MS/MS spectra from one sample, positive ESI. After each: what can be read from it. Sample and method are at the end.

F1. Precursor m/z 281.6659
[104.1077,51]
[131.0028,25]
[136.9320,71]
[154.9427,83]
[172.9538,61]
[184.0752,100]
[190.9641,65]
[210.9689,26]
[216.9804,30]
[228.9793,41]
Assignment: Unassigned. It comes off at 7.1 min.

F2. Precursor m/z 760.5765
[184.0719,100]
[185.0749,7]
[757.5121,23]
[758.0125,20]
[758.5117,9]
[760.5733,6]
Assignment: Best ion formula, uncertain: C42H81NO8P+. The selected precursor is its M+2 isotope peak. It comes off at 9.3 min.

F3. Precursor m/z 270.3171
[71.0865,18] C5H11+
[85.1024,14] C6H13+
[172.9518,6]
[193.9546,5]
[270.3170,100] C18H40N+ (precursor)
Assignment: Best ion formula, uncertain: C18H40N+. Class: Organonitrogen compounds. Estimated probability 0.55. It comes off at 7.2 min.

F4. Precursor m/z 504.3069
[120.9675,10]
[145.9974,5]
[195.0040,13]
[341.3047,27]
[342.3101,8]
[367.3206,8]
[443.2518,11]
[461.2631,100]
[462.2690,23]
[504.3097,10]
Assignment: Ion formula C23H48NNaO7P+; adduct and structure open. A better scan would help confirm this. It comes off at 7.1 min.

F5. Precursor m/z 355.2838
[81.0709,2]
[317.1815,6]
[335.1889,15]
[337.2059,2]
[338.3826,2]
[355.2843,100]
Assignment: Ion formula C21H39O4+; adduct and structure open. A better scan would help confirm this. It comes off at 7.6 min.

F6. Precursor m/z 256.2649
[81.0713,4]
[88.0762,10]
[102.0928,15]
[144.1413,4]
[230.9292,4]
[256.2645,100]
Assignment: Ion C16H34NO+, likely [M+H]+ of C16H33NO; structure open. It comes off at 7.7 min.

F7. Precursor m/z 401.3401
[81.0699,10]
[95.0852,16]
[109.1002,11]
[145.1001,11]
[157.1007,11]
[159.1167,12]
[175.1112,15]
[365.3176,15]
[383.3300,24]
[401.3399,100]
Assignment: Losses from the precursor: H2O to 383.3300. By mass alone: 159.1167 C12H15+, 95.0852 C7H11+, 81.0699 C6H9+. It comes off at 8.9 min.

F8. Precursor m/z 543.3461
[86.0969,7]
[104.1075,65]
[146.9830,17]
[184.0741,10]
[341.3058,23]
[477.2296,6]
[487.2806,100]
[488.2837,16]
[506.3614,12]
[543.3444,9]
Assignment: By mass alone: 104.1075 C5H14NO+, 86.0969 C5H12N+. Often a marker: 104.1075 (choline); isomers are possible. It comes off at 7.0 min.

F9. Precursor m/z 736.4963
[184.0734,100] C5H15NO4P+
[185.0772,14]
[736.4939,66] C41H71NO8P+ (precursor)
Assignment: Best ion formula, uncertain: C41H71NO8P+. Class: Glycerophospholipids. A better scan would help confirm this. Estimated probability 0.88. It comes off at 8.6 min.

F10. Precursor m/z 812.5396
[86.0969,5] C5H12N+
[146.9816,6] C2H5NaO4P+
[184.0738,100]
[185.0765,6]
[629.4743,44]
[630.4775,19]
[753.4667,40] C39H71NaO10P+
[754.4692,20] C38H70NNaO10P+
[755.4752,5]
[812.5390,35] C42H80NNaO10P+ (precursor)
Assignment: Best ion formula, uncertain: C42H80NNaO10P+. Estimated probability 0.62. It comes off at 8.4 min.

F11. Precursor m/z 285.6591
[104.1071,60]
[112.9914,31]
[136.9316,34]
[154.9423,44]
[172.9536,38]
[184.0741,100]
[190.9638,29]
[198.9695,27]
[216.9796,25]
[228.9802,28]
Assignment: Likely inorganic or metal-containing ion. A better scan would help confirm this. Estimated probability 0.71. It comes off at 6.4 min.

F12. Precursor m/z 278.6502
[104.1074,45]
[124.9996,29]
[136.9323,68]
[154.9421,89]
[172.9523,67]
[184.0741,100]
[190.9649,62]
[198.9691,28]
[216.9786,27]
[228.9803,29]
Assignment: Likely inorganic or metal-containing ion. A better scan would help confirm this. Estimated probability 0.78. It comes off at 7.1 min.

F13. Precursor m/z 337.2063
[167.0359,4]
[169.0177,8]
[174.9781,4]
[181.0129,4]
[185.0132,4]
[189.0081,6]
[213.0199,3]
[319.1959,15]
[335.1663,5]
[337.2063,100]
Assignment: Best ion formula, uncertain: C19H30ClN2O+. A better scan would help confirm this. It comes off at 8.0 min.

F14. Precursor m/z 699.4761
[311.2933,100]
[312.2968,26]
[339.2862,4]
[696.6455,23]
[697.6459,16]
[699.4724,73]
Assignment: Best ion formula, uncertain: C37H68N2O8P+. A better scan would help confirm this. It comes off at 9.0 min.

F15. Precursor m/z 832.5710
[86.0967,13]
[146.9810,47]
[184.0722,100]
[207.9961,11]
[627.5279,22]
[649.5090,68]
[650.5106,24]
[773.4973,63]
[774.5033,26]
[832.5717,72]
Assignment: Losses from the precursor: C3H9N to 773.4973. By mass alone: 86.0967 C5H12N+. It comes off at 9.3 min.

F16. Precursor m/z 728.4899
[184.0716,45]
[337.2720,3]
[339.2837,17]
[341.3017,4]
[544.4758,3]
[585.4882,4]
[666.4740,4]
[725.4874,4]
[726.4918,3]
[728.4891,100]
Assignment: Best ion formula, uncertain: C39H71NO9P+. A better scan would help confirm this. It comes off at 9.2 min.

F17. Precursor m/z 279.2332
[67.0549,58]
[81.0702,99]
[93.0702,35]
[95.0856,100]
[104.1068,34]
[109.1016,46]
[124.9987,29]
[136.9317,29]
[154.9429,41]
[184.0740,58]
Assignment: By mass alone: 109.1016 C8H13+, 95.0856 C7H11+, 93.0702 C7H9+, 81.0702 C6H9+, 67.0549 C5H7+. It comes off at 6.5 min.

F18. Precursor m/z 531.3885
[102.0909,2]
[184.0772,1]
[184.1345,1]
[311.2959,25] C20H39O2+
[312.2988,6]
[408.3425,1]
[478.3298,2]
[531.3871,100] C27H56NaO8+ (precursor)
Assignment: Best ion formula, uncertain: C27H56NaO8+. Class: Organooxygen compounds. This ion alone may not settle the call. Estimated probability 0.72. It comes off at 7.7 min.

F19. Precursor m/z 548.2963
[146.9829,40] C2H5NaO4P+
[184.0748,18]
[207.9999,39] C3H8NNaO6P+
[341.3070,100] C21H41O3+
[342.3113,22]
[443.2539,18] C21H41NaO6P+
[461.2635,72]
[462.2668,22]
[487.2813,32] C23H45NaO7P+
[548.2936,22] C24H48NNaO9P+ (precursor)
Assignment: A weak lead: LPS 18:0, C24H48NO9P, [M+Na]+. Estimated probability 0.65. It comes off at 7.0 min.

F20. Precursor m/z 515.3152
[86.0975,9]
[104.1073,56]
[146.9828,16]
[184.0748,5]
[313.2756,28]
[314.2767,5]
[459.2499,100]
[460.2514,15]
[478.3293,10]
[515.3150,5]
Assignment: By mass alone: 104.1073 C5H14NO+, 86.0975 C5H12N+. Often a marker: 104.1073 (choline); isomers are possible. It comes off at 6.4 min.

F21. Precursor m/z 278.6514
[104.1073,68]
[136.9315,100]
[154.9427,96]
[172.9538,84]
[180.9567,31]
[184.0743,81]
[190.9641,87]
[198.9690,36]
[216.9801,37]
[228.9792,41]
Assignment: Likely inorganic or metal-containing ion. A better scan would help confirm this. Estimated probability 0.52. It comes off at 7.1 min.

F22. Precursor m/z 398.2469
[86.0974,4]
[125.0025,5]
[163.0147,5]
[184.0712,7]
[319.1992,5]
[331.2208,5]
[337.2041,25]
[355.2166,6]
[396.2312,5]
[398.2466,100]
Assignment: Ion formula C26H33NNaO+; adduct and structure open. This ion alone may not settle the call. It comes off at 7.5 min.

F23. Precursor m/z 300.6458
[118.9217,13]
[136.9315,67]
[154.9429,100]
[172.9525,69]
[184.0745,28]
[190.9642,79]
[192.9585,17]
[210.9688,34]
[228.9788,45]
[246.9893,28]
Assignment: Likely inorganic or metal-containing ion. Estimated probability 0.80. It comes off at 6.9 min.

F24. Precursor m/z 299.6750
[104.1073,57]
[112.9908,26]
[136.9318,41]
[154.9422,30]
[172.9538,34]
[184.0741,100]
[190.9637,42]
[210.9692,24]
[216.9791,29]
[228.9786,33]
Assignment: Unknown. It comes off at 7.0 min.

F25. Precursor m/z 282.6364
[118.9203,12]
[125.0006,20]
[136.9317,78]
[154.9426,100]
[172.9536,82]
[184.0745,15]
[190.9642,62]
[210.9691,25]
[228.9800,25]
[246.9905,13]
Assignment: Likely inorganic or metal-containing ion. Estimated probability 0.80. It comes off at 6.9 min.

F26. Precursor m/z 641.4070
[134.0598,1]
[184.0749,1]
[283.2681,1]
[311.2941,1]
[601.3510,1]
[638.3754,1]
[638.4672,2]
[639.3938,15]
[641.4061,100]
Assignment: Best ion formula, uncertain: C36H58NaO8+. A better scan would help confirm this. It comes off at 8.4 min.

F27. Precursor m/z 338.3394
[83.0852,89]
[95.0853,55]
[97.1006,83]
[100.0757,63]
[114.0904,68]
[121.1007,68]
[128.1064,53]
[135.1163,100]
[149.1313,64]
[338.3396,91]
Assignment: By mass alone: 95.0853 C7H11+, 83.0852 C6H11+. It comes off at 9.1 min.

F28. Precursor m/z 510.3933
[86.0987,9]
[104.1073,100] C5H14NO+
[105.1104,6]
[125.0002,22] C2H6O4P+
[184.0745,86] C5H15NO4P+
[185.0778,6]
[507.3475,7]
[508.3413,6]
[508.3806,9]
[510.3942,60] C26H57NO6P+ (precursor)
Assignment: Likely the lipid LPC O-18:0 (C26H56NO6P, [M+H]+). Estimated probability 0.76. It comes off at 7.2 min.

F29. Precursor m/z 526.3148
[88.0399,4] C3H6NO2+
[98.9847,5] H4O4P+
[155.0119,8] C3H8O5P+
[173.0214,6] C3H10O6P+
[184.0744,100] C5H15NO4P+
[185.0768,5]
[341.3065,63] C21H41O3+
[342.3100,16]
[354.3022,6] C21H40NO3+
Assignment: A weak lead: LPS 18:0, C24H48NO9P, [M+H]+. Estimated probability 0.57. It comes off at 6.9 min.

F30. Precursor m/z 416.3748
[88.0761,5] C4H10NO+
[114.0921,9] C6H12NO+
[132.1026,94] C6H14NO2+
[133.1046,7]
[150.1114,6]
[184.0745,9]
[311.2964,100] C20H39O2+
[312.2980,21]
[339.2200,5]
[416.3749,32] C24H50NO4+ (precursor)
Assignment: [M+H]+ of C24H49NO4; a weak lead is CCCCCCCCCCCCCCCCCC(=O)OCCN(CCO)CCO or something close to it. Estimated probability 0.62. It comes off at 7.4 min.
Possible structures for C24H49NO4 [M+H]+ (probability): CCCCCCCCCCCCCCCCCC(=O)OCCN(CCO)CCO: 0.62; not listed: 0.38

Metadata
Species: Mus musculus
Mass spectrometer: impact
Preparation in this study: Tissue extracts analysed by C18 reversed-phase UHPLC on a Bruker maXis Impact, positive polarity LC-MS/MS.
Run details: material: uterus; treatment: Trichomonas colonization; method: C18 RP-UHPLC positive maXis Impact
Accession: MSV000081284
